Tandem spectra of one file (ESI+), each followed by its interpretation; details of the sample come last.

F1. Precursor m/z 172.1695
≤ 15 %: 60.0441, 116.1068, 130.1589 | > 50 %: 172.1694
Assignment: Likely N,N-Dibutylacetamide, CCCCN(CCCC)C(C)=O (C10H21NO, [M+H]+). Retention 13.1 min.
Peak formulas, by exact mass: 172.1694 C10H22NO+ precursor; 130.1589 C8H20N+ (C2H2O lost); 116.1068 C6H14NO+ (piece *N(CCCC)C(C)=O); 60.0441 C2H6NO+ (C8H16 lost)
Chance of each structure for C10H21NO [M+H]+: 71% N,N-Dibutylacetamide, CCCCN(CCCC)C(C)=O; 29% not listed

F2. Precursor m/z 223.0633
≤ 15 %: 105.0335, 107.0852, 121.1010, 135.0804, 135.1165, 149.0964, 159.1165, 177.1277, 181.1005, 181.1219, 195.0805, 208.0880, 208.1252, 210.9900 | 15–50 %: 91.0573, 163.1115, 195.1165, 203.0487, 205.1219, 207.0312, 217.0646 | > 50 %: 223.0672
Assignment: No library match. No formula scored well. Small ions: 135.0804 C9H11O+, 107.0852 C8H11+. Retention 12.9 min.

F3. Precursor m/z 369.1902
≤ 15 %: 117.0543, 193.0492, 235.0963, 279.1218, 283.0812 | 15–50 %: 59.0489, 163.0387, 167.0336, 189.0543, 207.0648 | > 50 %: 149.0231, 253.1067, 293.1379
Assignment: Ion C19H29O7+, likely [M+H]+ of C19H28O7; structure open. Retention 13.1 min.
Peak formulas, by exact mass: 293.1379 C16H21O5+ (C3H8O2 lost); 283.0812 C13H15O7+ (C6H14 lost); 279.1218 C15H19O5+ (C4H10O2 lost); 253.1067 C13H17O5+ (C6H12O2 lost); 235.0963 C13H15O4+ (C6H14O3 lost); 207.0648 C11H11O4+ (C8H18O3 lost); 193.0492 C10H9O4+ (C9H20O3 lost); 189.0543 C11H9O3+ (C8H20O4 lost); 167.0336 C8H7O4+; 163.0387 C9H7O3+; 149.0231 C8H5O3+; 117.0543 C5H9O3+; 59.0489 C3H7O+

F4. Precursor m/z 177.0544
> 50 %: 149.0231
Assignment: Tentatively Monoethyl phthalate, CCOC(=O)c1ccccc1C(=O)O (C10H10O4, [M+H-H2O]+). Retention 13.9 min.
Peak formulas, by exact mass: 149.0231 C8H5O3+ (C2H4 lost)
Chance of each structure for C10H10O4 [M+H-H2O]+: 63% Monoethyl phthalate, CCOC(=O)c1ccccc1C(=O)O; 37% not listed

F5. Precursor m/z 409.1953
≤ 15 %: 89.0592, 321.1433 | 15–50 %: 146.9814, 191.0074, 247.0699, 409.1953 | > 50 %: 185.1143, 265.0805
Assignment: Tentatively bis[2-(2-butoxyethoxy)ethyl] hydrogen phosphate, CCCCOCCOCCOP(=O)(O)OCCOCCOCCCC (C16H35O8P, [M+Na]+). Class: Organic phosphoric acids and derivatives. Retention 13.5 min.
Peak formulas, by exact mass: 409.1953 C16H35NaO8P+ precursor; 321.1433 C12H27NaO6P+ (C4H8O2 lost); 265.0805 C8H19NaO6P+ (C8H16O2 lost); 247.0699 C8H17NaO5P+ (C8H18O3 lost); 191.0074 C4H9NaO5P+; 185.1143 C8H18NaO3+; 146.9814 C2H5NaO4P+; 89.0592 C4H9O2+
Chance of each structure for C16H35O8P [M+Na]+: 69% bis[2-(2-butoxyethoxy)ethyl] hydrogen phosphate, CCCCOCCOCCOP(=O)(O)OCCOCCOCCCC; 31% not listed

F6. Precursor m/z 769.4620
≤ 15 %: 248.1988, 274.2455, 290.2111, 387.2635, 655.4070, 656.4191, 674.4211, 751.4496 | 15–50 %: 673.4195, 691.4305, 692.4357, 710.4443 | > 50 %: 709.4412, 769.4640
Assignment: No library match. No formula scored well. Mass differences fit H2O to 751.4496, C2H4O2 to 709.4412. Retention 12.8 min.

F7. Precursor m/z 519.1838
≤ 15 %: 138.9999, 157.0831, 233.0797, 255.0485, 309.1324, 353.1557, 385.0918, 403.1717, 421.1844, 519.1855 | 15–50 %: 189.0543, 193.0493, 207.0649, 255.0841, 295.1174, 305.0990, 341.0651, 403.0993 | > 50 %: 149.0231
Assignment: Tentative composition C26H31O11+. Retention 13.8 min.
Peak formulas, by exact mass: 519.1855 C26H31O11+ precursor; 421.1844 C22H29O8+ (C4H2O3 lost); 385.0918 C20H17O8+ (C6H14O3 lost); 341.0651 C18H13O7+ (C8H18O4 lost); 309.1324 C16H21O6+; 295.1174 C15H19O6+; 255.0485 C11H11O7+; 233.0797 C13H13O4+; 207.0649 C11H11O4+; 193.0493 C10H9O4+; 189.0543 C11H9O3+; 149.0231 C8H5O3+

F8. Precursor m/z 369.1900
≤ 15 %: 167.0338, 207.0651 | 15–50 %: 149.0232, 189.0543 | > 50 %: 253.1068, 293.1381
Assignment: Ion C19H29O7+, likely [M+H]+ of C19H28O7; structure open. Retention 13.0 min.
Peak formulas, by exact mass: 293.1381 C16H21O5+ (C3H8O2 lost); 253.1068 C13H17O5+ (C6H12O2 lost); 207.0651 C11H11O4+ (C8H18O3 lost); 189.0543 C11H9O3+ (C8H20O4 lost); 167.0338 C8H7O4+; 149.0232 C8H5O3+

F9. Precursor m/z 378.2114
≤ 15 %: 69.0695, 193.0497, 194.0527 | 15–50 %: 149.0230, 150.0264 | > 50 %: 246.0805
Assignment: Ion formula C17H32NO8+; adduct and structure open. A better scan would help confirm this. Much of the strong signal is not assigned to this ion. Retention 13.0 min.

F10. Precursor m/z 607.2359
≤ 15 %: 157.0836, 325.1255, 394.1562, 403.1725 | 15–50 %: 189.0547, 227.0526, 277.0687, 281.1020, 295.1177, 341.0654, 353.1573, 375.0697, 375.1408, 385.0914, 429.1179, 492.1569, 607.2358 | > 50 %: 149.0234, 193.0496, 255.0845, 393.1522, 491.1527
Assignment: Ion C28H40NaO13+, likely [M+Na]+ of C28H40O13; structure open. Retention 13.9 min.
Peak formulas, by exact mass: 607.2358 C28H40NaO13+ precursor; 403.1725 C20H28NaO7+; 393.1522 C20H25O8+; 375.1408 C18H24NaO7+; 325.1255 C14H22NaO7+; 295.1177 C15H19O6+; 281.1020 C14H17O6+; 227.0526 C8H12NaO6+; 193.0496 C10H9O4+; 189.0547 C11H9O3+; 157.0836 C6H14NaO3+; 149.0234 C8H5O3+

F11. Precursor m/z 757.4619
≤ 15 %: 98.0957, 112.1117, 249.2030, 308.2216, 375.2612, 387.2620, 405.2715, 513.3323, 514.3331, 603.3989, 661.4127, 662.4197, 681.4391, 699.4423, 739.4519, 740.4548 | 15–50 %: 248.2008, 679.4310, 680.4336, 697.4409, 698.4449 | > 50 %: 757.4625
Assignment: Tentative composition C42H65N2O10+. A better scan would help confirm this. Retention 13.7 min.
Peak formulas, by exact mass: 757.4625 C42H65N2O10+ precursor; 739.4519 C42H63N2O9+ (H2O lost); 697.4409 C40H61N2O8+ (C2H4O2 lost); 680.4336 C37H62NO10+ (C5H3N lost); 679.4310 C40H59N2O7+ (C2H6O3 lost); 603.3989 C34H55N2O7+ (C8H10O3 lost); 513.3323 C30H45N2O5+; 387.2620 C23H35N2O3+; 308.2216 C18H30NO3+; 248.2008 C16H26NO+; 112.1117 C7H14N+; 98.0957 C6H12N+

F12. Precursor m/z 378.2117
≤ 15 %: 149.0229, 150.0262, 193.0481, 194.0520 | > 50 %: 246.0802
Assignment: Ion formula C17H32NO8+; adduct and structure open. A better scan would help confirm this. Much of the strong signal is not assigned to this ion. Retention 13.0 min.

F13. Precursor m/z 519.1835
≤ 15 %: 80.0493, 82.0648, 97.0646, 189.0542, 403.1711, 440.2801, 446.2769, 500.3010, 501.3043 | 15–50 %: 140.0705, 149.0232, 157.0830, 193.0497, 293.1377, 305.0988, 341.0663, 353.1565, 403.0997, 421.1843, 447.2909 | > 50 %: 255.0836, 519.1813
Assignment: Ion C24H32NaO11+, likely [M+Na]+ of C24H32O11; structure open. A better scan would help confirm this. Retention 13.5 min.
Peak formulas, by exact mass: 519.1813 C24H32NaO11+ precursor; 421.1843 C22H29O8+ (C2H3NaO3 lost); 403.1711 C20H28NaO7+ (C4H4O4 lost); 403.0997 C18H20NaO9+ (C6H12O2 lost); 353.1565 C16H26NaO7+ (C8H6O4 lost); 305.0988 C14H18NaO6+; 293.1377 C16H21O5+; 255.0836 C10H16NaO6+; 193.0497 C10H9O4+; 189.0542 C11H9O3+; 157.0830 C6H14NaO3+; 149.0232 C8H5O3+; 97.0646 C6H9O+

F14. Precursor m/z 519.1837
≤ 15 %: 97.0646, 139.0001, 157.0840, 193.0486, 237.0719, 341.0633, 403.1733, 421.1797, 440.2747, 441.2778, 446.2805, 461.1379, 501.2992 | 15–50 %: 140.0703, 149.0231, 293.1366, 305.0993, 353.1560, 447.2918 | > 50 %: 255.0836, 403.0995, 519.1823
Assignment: Ion C24H32NaO11+, likely [M+Na]+ of C24H32O11; structure open. A better scan would help confirm this. Retention 13.5 min.
Peak formulas, by exact mass: 519.1823 C24H32NaO11+ precursor; 403.1733 C22H27O7+ (C2H5NaO4 lost); 403.0995 C18H20NaO9+ (C6H12O2 lost); 353.1560 C16H26NaO7+ (C8H6O4 lost); 341.0633 C16H14NaO7+ (C8H18O4 lost); 305.0993 C14H18NaO6+; 293.1366 C16H21O5+; 255.0836 C10H16NaO6+; 237.0719 C10H14NaO5+; 193.0486 C10H9O4+; 157.0840 C6H14NaO3+; 149.0231 C8H5O3+; 139.0001 C4H4NaO4+; 97.0646 C6H9O+

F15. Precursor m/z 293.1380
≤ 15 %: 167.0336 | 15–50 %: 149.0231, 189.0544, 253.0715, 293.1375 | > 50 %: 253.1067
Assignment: Tentative composition C16H21O5+. Retention 13.0 min.
Peak formulas, by exact mass: 293.1375 C16H21O5+ precursor; 253.1067 C13H17O5+ (C3H4 lost); 189.0544 C11H9O3+ (C5H12O2 lost); 167.0336 C8H7O4+ (C8H14O lost); 149.0231 C8H5O3+ (C8H16O2 lost)

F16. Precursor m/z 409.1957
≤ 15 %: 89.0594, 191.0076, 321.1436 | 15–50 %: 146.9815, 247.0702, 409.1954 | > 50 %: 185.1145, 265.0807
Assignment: Tentatively bis[2-(2-butoxyethoxy)ethyl] hydrogen phosphate, CCCCOCCOCCOP(=O)(O)OCCOCCOCCCC (C16H35O8P, [M+Na]+). Retention 13.5 min.
Peak formulas, by exact mass: 409.1954 C16H35NaO8P+ precursor; 321.1436 C12H27NaO6P+ (C4H8O2 lost); 265.0807 C8H19NaO6P+ (C8H16O2 lost); 247.0702 C8H17NaO5P+ (C8H18O3 lost); 191.0076 C4H9NaO5P+; 185.1145 C8H18NaO3+; 146.9815 C2H5NaO4P+; 89.0594 C4H9O2+
Chance of each structure for C16H35O8P [M+Na]+: 69% bis[2-(2-butoxyethoxy)ethyl] hydrogen phosphate, CCCCOCCOCCOP(=O)(O)OCCOCCOCCCC; 31% not listed

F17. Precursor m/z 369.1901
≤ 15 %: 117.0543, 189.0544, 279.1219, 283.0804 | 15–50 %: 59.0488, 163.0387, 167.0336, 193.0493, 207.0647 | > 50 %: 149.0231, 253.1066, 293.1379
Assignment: Ion C19H29O7+, likely [M+H]+ of C19H28O7; structure open. Retention 13.2 min.
Peak formulas, by exact mass: 293.1379 C16H21O5+ (C3H8O2 lost); 283.0804 C13H15O7+ (C6H14 lost); 279.1219 C15H19O5+ (C4H10O2 lost); 253.1066 C13H17O5+ (C6H12O2 lost); 207.0647 C11H11O4+ (C8H18O3 lost); 193.0493 C10H9O4+ (C9H20O3 lost); 189.0544 C11H9O3+ (C8H20O4 lost); 167.0336 C8H7O4+; 163.0387 C9H7O3+; 149.0231 C8H5O3+; 117.0543 C5H9O3+; 59.0488 C3H7O+

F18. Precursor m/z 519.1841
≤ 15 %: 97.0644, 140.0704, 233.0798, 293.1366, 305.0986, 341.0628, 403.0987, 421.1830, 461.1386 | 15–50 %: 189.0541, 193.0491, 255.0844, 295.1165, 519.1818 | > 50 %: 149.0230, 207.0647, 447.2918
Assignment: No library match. No formula scored well. Small ions: 140.0704 C7H10NO2+, 97.0644 C6H9O+. Retention 13.3 min.

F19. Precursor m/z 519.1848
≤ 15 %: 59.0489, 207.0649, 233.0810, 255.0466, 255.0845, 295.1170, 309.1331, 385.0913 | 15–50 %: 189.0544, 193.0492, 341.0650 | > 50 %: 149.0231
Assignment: Tentative composition C26H31O11+. Retention 13.9 min.
Peak formulas, by exact mass: 385.0913 C20H17O8+ (C6H14O3 lost); 341.0650 C18H13O7+ (C8H18O4 lost); 309.1331 C16H21O6+; 295.1170 C15H19O6+; 233.0810 C13H13O4+; 207.0649 C11H11O4+; 193.0492 C10H9O4+; 189.0544 C11H9O3+; 149.0231 C8H5O3+; 59.0489 C3H7O+

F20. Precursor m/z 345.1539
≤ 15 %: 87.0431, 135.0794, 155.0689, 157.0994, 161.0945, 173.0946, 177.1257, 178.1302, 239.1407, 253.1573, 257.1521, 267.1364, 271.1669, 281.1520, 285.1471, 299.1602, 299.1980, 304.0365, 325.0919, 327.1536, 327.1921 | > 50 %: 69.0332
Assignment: Tentatively CC1CC(=O)OC(C)CC(=O)OC(C)CC(=O)OC(C)CC(=O)O1 (C16H24O8, [M+H]+). Another ion of the same compound would help confirm this. Retention 12.8 min.
Peak formulas, by exact mass: 155.0689 C8H11O3+ (C8H14O5 lost); 135.0794 C9H11O+; 87.0431 C4H7O2+; 69.0332 C4H5O+

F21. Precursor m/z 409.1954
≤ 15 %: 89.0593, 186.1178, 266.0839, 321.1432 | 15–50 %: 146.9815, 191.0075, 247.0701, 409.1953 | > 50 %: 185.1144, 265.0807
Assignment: Tentatively bis[2-(2-butoxyethoxy)ethyl] hydrogen phosphate, CCCCOCCOCCOP(=O)(O)OCCOCCOCCCC (C16H35O8P, [M+Na]+). Retention 13.6 min.
Peak formulas, by exact mass: 409.1953 C16H35NaO8P+ precursor; 321.1432 C12H27NaO6P+ (C4H8O2 lost); 265.0807 C8H19NaO6P+ (C8H16O2 lost); 247.0701 C8H17NaO5P+ (C8H18O3 lost); 191.0075 C4H9NaO5P+; 185.1144 C8H18NaO3+; 146.9815 C2H5NaO4P+; 89.0593 C4H9O2+
Chance of each structure for C16H35O8P [M+Na]+: 69% bis[2-(2-butoxyethoxy)ethyl] hydrogen phosphate, CCCCOCCOCCOP(=O)(O)OCCOCCOCCCC; 31% not listed

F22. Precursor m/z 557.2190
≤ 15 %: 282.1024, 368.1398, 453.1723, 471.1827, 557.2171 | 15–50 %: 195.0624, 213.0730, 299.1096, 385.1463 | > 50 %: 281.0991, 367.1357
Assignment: Likely CC(O)CC(=O)OC(C)CC(=O)OC(C)CC(=O)OC(C)CC(=O)OC(C)CC(=O)OC(C)CC(=O)O (C24H38O13, [M+Na]+). Class: Carboxylic acids and derivatives. Retention 13.2 min.
Peak formulas, by exact mass: 557.2171 C24H38NaO13+ precursor; 471.1827 C20H32NaO11+ (C4H6O2 lost); 453.1723 C20H30NaO10+ (C4H8O3 lost); 385.1463 C16H26NaO9+ (C8H12O4 lost); 367.1357 C16H24NaO8+ (C8H14O5 lost); 299.1096 C12H20NaO7+; 281.0991 C12H18NaO6+; 213.0730 C8H14NaO5+; 195.0624 C8H12NaO4+
Chance of each structure for C24H38O13 [M+Na]+: 79% CC(O)CC(=O)OC(C)CC(=O)OC(C)CC(=O)OC(C)CC(=O)OC(C)CC(=O)OC(C)CC(=O)O; 21% not listed

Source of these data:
Source given for the study: environmental samples
MS platform: Q Exactive
Preparation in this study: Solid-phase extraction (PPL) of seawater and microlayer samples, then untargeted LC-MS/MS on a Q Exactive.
Material: dissolved organic matter
Setting: seaspray mesocosm
Extract: solid-phase extraction (PPL)
Data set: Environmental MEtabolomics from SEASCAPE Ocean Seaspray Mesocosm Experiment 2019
Keywords: Environmental Metabolomics, Seaspray Aerosol, DOM, Dissolved Organic Matter, Exometabolome
Accession: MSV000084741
